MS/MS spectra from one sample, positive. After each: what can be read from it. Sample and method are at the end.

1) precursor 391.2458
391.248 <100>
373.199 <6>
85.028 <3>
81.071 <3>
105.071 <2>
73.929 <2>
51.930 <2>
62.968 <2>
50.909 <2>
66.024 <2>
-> Ion formula probably C23H35O5+. This scan alone may not settle the call. Elutes at 5.3 min.

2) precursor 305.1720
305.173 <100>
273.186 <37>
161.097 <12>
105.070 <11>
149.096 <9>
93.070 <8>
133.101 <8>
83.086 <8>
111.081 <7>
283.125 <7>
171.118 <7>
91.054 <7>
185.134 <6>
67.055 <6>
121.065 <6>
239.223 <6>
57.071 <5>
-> Ion C16H26NaO4+, likely [M+Na]+ of C16H26O4; structure open. This scan alone may not settle the call. Elutes at 5.8 min.
Assigned peaks: 305.173 = precursor; 161.097 = C11H13O+; 149.096 = C10H13O+; 133.101 = C10H13+; 121.065 = C8H9O+; 111.081 = C7H11O+; 105.070 = C8H9+; 93.070 = C7H9+; 91.054 = C7H7+; 83.086 = C6H11+; 67.055 = C5H7+; 57.071 = C4H9+

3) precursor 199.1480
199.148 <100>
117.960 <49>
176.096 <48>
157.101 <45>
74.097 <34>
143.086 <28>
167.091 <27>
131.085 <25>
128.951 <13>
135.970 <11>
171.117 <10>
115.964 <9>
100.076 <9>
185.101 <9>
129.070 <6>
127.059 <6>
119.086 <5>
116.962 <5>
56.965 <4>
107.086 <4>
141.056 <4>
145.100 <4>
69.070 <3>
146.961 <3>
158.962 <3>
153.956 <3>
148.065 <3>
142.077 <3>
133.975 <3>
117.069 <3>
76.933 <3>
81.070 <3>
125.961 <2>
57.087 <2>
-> Ion formula C15H19+; adduct and structure open. This scan alone may not settle the call. Elutes at 6.5 min.

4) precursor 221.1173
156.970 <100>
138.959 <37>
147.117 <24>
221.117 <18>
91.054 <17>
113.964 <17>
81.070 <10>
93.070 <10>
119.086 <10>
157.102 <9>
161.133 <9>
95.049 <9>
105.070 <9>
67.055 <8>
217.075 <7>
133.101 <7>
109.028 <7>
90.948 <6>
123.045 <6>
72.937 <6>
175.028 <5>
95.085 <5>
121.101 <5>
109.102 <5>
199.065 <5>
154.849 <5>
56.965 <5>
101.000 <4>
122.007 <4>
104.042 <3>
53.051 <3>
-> Ion formula probably C13H17O3+. Some main peaks are unassigned, so the spectrum may be mixed. Elutes at 5.8 min.

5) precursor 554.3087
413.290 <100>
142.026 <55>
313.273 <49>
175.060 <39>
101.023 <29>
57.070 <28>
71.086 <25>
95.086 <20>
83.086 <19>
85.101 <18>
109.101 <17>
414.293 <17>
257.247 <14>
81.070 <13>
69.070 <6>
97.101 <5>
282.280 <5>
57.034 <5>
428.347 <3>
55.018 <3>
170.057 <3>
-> Likely the lipid PE 20:1;O2 (C25H48NO10P, [M+H]+). Elutes at 6.3 min.
Assigned peaks: 413.290 = C23H41O6+; 313.273 = C19H37O3+; 282.280 = C18H36NO+; 257.247 = C16H33O2+; 175.060 = C7H11O5+; 142.026 = C2H9NO4P+; 109.101 = C8H13+; 101.023 = C4H5O3+; 97.101 = C7H13+; 95.086 = C7H11+; 85.101 = C6H13+; 83.086 = C6H11+; 81.070 = C6H9+; 71.086 = C5H11+; 69.070 = C5H9+; 57.070 = C4H9+; 57.034 = C3H5O+

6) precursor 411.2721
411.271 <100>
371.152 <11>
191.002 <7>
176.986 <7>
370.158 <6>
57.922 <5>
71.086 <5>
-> Ion formula probably C21H40NaO6+. This scan alone may not settle the call. Elutes at 5.6 min.

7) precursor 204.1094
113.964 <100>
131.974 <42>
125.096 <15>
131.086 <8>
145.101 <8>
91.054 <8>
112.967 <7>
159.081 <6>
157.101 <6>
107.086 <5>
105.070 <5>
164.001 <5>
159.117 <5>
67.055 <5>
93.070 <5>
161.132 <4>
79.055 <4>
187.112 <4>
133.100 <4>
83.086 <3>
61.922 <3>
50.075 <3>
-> Low-mass fragments fit 107.086 C8H11+, 105.070 C8H9+, 91.054 C7H7+. Elutes at 5.3 min.

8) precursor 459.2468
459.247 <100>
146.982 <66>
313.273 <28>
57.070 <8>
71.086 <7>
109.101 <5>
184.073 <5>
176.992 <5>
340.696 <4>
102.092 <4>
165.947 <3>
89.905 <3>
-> Ion formula probably C21H41NaO7P+. Class: Glycerophospholipids. Elutes at 6.2 min.
Assigned peaks: 459.247 = precursor; 313.273 = C19H37O3+; 176.992 = C3H7NaO5P+; 146.982 = C2H5NaO4P+; 109.101 = C8H13+; 71.086 = C5H11+; 57.070 = C4H9+
Possible structures for C21H41O7P [M+Na]+ (probability): CCCCCCCCCCCCCCCC(=O)OCC(O)COP1(=O)OCCO1 (in silico) (0.12); other (0.88)

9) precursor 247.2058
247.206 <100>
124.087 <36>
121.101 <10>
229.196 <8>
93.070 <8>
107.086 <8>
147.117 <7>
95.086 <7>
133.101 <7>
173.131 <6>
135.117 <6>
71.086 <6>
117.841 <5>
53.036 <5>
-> Ion formula C17H27O+; adduct and structure open. Elutes at 5.9 min.
Assigned peaks: 247.206 = precursor; 229.196 = C17H25+ (H2O lost); 147.117 = C11H15+; 135.117 = C10H15+; 133.101 = C10H13+; 121.101 = C9H13+; 107.086 = C8H11+; 95.086 = C7H11+; 93.070 = C7H9+; 71.086 = C5H11+

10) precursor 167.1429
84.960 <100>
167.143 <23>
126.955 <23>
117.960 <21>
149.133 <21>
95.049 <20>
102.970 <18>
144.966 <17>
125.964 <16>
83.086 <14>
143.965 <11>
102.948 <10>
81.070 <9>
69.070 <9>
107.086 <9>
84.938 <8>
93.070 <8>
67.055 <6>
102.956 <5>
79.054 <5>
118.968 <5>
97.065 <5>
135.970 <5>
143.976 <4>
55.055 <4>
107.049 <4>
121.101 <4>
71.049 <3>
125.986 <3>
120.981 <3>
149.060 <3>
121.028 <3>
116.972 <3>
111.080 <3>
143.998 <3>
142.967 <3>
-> Ion formula C11H19O+; adduct and structure open. Some main peaks are unassigned, so the spectrum may be mixed. Elutes at 5.7 min.

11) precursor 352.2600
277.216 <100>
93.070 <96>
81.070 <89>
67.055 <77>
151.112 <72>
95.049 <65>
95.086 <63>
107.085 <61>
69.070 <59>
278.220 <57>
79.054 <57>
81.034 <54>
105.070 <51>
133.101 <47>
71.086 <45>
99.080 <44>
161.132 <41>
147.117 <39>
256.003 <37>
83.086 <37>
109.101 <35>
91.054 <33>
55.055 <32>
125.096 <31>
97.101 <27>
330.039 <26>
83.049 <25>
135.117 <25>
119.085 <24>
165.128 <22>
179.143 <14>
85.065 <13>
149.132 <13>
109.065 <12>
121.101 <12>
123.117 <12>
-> Low-mass fragments fit 165.128 C11H17O+, 161.132 C12H17+, 151.112 C10H15O+, 149.132 C11H17+, 147.117 C11H15+, 135.117 C10H15+, 133.101 C10H13+, 125.096 C8H13O+, 123.117 C9H15+, 121.101 C9H13+, 119.085 C9H11+, 109.101 C8H13+, 109.065 C7H9O+, 107.085 C8H11+, 105.070 C8H9+, 99.080 C6H11O+, 97.101 C7H13+, 95.086 C7H11+, 95.049 C6H7O+, 93.070 C7H9+, 91.054 C7H7+, 85.065 C5H9O+, 83.086 C6H11+, 83.049 C5H7O+, 81.070 C6H9+, 81.034 C5H5O+, 79.054 C6H7+, 71.086 C5H11+, 69.070 C5H9+, 67.055 C5H7+, 55.055 C4H7+. Commonly read as 91.054 (benzyl or tropylium), though other structures fit. Candidate ion formulas, none certain: C19H34N3O3+ (score 0.40, explains 91%). Elutes at 6.2 min.

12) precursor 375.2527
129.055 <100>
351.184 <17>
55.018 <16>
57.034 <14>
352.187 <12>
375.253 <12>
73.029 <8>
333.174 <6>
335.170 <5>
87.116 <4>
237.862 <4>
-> A weak lead: MG 20:5;O, C23H36O5, [M+H-H2O]+. This scan alone may not settle the call. Elutes at 6.5 min.
Assigned peaks: 375.253 = precursor; 129.055 = C6H9O3+; 73.029 = C3H5O2+; 57.034 = C3H5O+; 55.018 = C3H3O+

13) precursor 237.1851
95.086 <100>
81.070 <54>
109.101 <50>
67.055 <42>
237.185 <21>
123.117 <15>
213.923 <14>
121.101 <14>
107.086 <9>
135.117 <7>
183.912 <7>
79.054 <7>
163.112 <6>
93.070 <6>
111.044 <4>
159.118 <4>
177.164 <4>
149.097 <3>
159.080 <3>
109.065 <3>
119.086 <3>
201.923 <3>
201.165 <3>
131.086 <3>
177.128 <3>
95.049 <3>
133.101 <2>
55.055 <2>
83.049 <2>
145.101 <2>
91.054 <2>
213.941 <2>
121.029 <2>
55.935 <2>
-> A weak lead: FA 15:3, C15H24O2, [M+H]+. Elutes at 5.3 min.
Assigned peaks: 237.185 = precursor; 163.112 = C11H15O+ (C4H10O lost); 135.117 = C10H15+; 123.117 = C9H15+; 121.101 = C9H13+; 109.101 = C8H13+; 107.086 = C8H11+; 95.086 = C7H11+; 93.070 = C7H9+; 81.070 = C6H9+; 79.054 = C6H7+; 67.055 = C5H7+

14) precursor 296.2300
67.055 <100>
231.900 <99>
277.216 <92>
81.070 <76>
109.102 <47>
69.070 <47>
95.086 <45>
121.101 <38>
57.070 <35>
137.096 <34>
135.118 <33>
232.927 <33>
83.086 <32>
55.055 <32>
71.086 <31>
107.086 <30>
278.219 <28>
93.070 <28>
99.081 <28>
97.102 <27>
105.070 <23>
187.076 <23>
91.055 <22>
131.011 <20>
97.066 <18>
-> Ion formula probably C18H31O3+. What was isolated is the M+1 isotope of that ion. Elutes at 5.9 min.

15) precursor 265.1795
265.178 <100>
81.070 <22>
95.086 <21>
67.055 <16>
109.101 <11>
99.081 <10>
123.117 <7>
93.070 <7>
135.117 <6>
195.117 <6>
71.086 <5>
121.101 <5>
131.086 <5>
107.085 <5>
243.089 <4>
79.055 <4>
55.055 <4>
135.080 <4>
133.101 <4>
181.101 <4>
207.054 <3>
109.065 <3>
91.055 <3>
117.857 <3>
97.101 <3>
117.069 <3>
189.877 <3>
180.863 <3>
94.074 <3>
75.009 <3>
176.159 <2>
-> Candidate ion formulas, none certain: C16H25O3+ (score 0.84, explains 93%). Assuming C16H25O3+: main product ions: 195.117 C15H15+, 181.101 C14H13+, 135.117 C10H15+, 135.080 C9H11O+, 133.101 C10H13+, 131.086 C10H11+, 123.117 C9H15+, 121.101 C9H13+, 117.069 C9H9+, 109.101 C8H13+, 109.065 C7H9O+, 107.085 C8H11+, 99.081 C6H11O+, 97.101 C7H13+, 95.086 C7H11+, 93.070 C7H9+, 91.055 C7H7+, 81.070 C6H9+, 79.055 C6H7+, 71.086 C5H11+, 67.055 C5H7+, 55.055 C4H7+. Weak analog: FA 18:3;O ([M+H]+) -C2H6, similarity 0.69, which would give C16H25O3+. Elutes at 5.8 min.

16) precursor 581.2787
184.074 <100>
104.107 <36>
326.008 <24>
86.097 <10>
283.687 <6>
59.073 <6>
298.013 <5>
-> Low-mass fragments fit 104.107 C5H14NO+, 86.097 C5H12N+. Commonly read as 104.107 (choline), though other structures fit. Elutes at 6.4 min.

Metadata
Species: Mus musculus
Instrument: Q Exactive
Study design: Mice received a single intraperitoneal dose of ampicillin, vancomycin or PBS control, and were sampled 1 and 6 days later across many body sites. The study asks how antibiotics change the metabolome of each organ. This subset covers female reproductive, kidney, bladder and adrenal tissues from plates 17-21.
Extract: methanol-water (1:1)
Material: kidney
Sex: female
Method: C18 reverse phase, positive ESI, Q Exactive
Dataset: ABX 3D Mouse Plates 17-21
